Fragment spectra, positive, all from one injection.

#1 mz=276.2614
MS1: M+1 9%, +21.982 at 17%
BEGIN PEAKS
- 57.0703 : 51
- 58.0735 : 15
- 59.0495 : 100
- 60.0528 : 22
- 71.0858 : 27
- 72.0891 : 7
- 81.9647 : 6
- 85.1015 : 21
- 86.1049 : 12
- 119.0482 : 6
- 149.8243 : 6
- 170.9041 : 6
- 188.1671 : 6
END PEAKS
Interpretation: Likely formula C16H34O3 ([M+H]+, ion C16H35O3+). What was isolated is the M+1 isotope of that ion. RT = 2.2 min CE 35.

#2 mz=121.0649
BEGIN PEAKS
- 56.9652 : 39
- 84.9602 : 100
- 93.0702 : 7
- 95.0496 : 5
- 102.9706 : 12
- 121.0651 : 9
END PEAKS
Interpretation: Ion formula C8H9O+; adduct and structure open. May be an in-source fragment. Much of the strong signal is not assigned to this ion. The spectrum may be mixed. RT = 2.2 min CE 35.

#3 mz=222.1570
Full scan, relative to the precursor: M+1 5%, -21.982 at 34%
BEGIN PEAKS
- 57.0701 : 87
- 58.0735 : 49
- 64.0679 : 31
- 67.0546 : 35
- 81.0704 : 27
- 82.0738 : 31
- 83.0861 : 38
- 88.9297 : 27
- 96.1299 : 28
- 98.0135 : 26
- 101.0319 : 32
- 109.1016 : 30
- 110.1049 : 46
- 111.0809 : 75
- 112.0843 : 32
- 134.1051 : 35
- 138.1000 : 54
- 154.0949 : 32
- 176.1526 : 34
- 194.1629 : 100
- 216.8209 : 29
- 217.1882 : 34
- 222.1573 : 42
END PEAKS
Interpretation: Ion formula C14H21O2+; adduct and structure open. What was isolated is the M+1 isotope of that ion. RT = 2.2 min CE 35.

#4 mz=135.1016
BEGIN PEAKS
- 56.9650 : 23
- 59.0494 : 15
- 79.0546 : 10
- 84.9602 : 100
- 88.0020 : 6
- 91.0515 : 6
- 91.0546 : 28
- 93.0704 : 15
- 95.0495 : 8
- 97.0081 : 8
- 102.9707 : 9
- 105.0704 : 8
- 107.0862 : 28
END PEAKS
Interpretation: Best ion formula, uncertain: C6H15O3+. Much of the strong signal is not assigned to this ion. The spectrum may be mixed. RT = 2.2 min CE 35.

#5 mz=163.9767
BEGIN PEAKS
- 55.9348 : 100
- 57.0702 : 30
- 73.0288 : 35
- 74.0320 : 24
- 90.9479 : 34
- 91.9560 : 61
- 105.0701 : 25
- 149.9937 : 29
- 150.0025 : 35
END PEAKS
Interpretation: Likely inorganic or metal-containing ion. RT = 2.2 min CE 35.

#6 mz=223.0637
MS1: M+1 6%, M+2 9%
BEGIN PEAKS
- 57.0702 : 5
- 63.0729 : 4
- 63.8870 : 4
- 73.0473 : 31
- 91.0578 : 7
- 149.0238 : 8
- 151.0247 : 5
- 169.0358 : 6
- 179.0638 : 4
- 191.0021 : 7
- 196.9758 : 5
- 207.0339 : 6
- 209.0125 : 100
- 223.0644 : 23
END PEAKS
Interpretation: Likely metal adduct ion. RT = 2.2 min CE 35.

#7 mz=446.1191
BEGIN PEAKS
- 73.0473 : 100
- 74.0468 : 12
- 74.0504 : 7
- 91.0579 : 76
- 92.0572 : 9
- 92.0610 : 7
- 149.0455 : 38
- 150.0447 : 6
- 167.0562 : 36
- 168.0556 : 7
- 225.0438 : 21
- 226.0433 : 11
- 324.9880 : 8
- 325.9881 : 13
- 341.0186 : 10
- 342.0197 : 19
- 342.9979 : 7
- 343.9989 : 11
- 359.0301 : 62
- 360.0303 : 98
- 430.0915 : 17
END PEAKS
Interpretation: Likely siloxane background ion. RT = 2.2 min CE 35.

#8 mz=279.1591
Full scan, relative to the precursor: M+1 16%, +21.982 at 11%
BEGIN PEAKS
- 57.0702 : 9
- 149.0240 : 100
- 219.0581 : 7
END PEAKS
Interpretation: Likely Dibutyl phthalate, CCCCOC(=O)c1ccccc1C(=O)OCCCC or a close isomer (C16H22O4, [M+H]+). Likely class: Benzene and substituted derivatives. RT = 2.2 min CE 35.
Chance of each structure for C16H22O4 [M+H]+: Dibutyl phthalate, CCCCOC(=O)c1ccccc1C(=O)OCCCC 0.82; Diisobutyl phthalate, CC(C)COC(=O)c1ccccc1C(=O)OCC(C)C 0.06; none of these 0.12
Assigned peaks: 149.0240 C8H5O3+; 57.0702 C4H9+

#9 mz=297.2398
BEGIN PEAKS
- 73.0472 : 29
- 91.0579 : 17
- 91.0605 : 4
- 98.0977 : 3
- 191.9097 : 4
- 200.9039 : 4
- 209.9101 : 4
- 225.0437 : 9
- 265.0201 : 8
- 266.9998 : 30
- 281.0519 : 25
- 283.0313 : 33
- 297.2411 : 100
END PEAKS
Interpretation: Ion formula C16H34NaO3+; adduct and structure open. Another ion of the same compound would help confirm this. Much of the strong signal is not assigned to this ion. The spectrum may be mixed. RT = 2.3 min CE 35.

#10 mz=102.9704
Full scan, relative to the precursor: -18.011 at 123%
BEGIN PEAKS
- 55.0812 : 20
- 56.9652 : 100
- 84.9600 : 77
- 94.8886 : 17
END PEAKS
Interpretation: Likely inorganic or metal-containing ion. RT = 2.3 min CE 35.

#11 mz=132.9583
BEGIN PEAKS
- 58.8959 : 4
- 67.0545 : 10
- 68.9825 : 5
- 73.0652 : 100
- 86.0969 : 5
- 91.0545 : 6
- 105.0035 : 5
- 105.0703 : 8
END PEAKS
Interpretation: Formula: undetermined. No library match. The spectrum may be mixed. RT = 2.3 min CE 35.

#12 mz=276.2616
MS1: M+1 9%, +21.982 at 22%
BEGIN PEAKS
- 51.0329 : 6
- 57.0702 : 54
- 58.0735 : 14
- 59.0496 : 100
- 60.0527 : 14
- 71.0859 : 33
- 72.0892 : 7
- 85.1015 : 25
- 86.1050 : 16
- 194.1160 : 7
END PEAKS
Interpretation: Likely formula C16H34O3 ([M+H]+, ion C16H35O3+). What was isolated is the M+1 isotope of that ion. RT = 2.3 min CE 35.

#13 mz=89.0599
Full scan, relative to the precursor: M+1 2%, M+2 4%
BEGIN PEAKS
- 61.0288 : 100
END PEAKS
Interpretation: Likely formula C4H8O2 ([M+H]+, ion C4H9O2+). RT = 2.3 min CE 35.
Chance of each structure for C4H8O2 [M+H]+: Ethyl acetate, CCOC(C)=O 0.36; Isopropyl formate, CC(C)OC=O 0.04; none of these 0.60
Assigned peaks: 61.0288 C2H5O2+ (C2H4 lost)

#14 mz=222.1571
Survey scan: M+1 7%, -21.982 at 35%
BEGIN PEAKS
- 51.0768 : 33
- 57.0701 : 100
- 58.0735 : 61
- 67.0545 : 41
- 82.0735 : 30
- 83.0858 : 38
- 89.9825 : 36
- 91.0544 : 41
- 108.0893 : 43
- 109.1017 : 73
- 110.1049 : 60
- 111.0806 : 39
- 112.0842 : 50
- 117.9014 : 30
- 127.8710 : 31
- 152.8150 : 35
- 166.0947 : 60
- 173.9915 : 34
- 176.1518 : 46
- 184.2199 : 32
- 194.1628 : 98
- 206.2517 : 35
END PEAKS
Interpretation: Ion formula C14H21O2+; adduct and structure open. What was isolated is the M+1 isotope of that ion. RT = 2.3 min CE 35.

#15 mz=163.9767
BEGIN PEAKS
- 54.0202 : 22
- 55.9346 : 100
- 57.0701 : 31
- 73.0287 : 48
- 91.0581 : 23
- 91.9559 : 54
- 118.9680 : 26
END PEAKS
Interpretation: Likely inorganic or metal-containing ion. RT = 2.3 min CE 35.

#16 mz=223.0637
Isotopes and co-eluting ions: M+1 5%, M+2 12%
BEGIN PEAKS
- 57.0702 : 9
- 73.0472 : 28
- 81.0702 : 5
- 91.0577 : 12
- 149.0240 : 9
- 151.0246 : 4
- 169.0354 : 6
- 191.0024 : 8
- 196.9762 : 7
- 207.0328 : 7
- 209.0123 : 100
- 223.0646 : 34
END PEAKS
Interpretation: Likely metal adduct ion. RT = 2.3 min CE 35.

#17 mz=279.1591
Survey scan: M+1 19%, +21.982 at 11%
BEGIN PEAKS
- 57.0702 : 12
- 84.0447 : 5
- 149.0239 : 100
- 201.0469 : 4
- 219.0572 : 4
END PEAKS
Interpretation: Likely Dibutyl phthalate, CCCCOC(=O)c1ccccc1C(=O)OCCCC or a close isomer (C16H22O4, [M+H]+). RT = 2.3 min CE 35.
Chance of each structure for C16H22O4 [M+H]+: Dibutyl phthalate, CCCCOC(=O)c1ccccc1C(=O)OCCCC 0.82; Diisobutyl phthalate, CC(C)COC(=O)c1ccccc1C(=O)OCC(C)C 0.06; none of these 0.12
Assigned peaks: 149.0239 C8H5O3+; 57.0702 C4H9+

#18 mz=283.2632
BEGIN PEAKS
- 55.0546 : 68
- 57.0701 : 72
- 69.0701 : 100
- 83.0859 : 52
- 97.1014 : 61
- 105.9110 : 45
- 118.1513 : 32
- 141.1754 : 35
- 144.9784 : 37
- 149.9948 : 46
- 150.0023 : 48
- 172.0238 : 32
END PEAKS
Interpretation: Likely formula C18H34O2 ([M+H]+, ion C18H35O2+). The spectrum may be mixed. RT = 2.3 min CE 35.
Chance of each structure for C18H36O3 [M+H-H2O]+: 2-hydroxyoctadecanoate, CCCCCCCCCCCCCCCCC(O)C(=O)O 0.06; none of these 0.94
Assigned peaks: 97.1014 C7H13+; 83.0859 C6H11+; 69.0701 C5H9+; 57.0701 C4H9+; 55.0546 C4H7+

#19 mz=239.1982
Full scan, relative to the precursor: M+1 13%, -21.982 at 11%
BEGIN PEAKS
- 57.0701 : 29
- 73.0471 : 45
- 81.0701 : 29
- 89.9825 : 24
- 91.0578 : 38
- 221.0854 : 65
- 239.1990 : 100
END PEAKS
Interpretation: Likely siloxane background ion. RT = 2.4 min CE 35.

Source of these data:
Sample origin: Vibrio cholerae
Mass spectrometer: Thermo Fusion Orbitrap
Run details: method: rp pos; material: bacterial cells; strain: N16961 background
Project: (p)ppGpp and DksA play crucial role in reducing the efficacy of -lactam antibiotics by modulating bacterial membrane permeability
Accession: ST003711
